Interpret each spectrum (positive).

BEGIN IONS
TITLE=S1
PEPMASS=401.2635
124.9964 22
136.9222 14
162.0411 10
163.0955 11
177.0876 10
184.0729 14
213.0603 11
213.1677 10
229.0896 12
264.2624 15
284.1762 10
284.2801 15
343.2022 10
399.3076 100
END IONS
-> Best ion formula, uncertain: C23H38NaO4+. Another ion of the same compound would help confirm this. Much of the strong signal is not assigned to this ion. Retention 8.0 min.

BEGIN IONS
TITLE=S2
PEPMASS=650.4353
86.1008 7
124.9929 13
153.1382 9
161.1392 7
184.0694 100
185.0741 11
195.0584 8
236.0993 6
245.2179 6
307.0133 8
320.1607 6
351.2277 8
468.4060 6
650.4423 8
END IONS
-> Best ion formula, uncertain: C33H65NO9P+. A better scan would help confirm this. Retention 7.8 min.

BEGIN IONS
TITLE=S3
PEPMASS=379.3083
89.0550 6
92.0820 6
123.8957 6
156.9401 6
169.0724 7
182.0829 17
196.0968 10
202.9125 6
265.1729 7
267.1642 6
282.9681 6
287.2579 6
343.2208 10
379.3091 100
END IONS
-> Best ion formula, uncertain: C24H40N2Na+. A better scan would help confirm this. Retention 7.9 min.

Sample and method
Species named by the depositors: Homo sapiens
MS platform: maXis
Preparation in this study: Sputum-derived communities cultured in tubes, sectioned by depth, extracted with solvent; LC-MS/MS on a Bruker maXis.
This injection: material: sputum culture section
Title: 3D WinCF Tubes
Keywords: cystic fibrosis
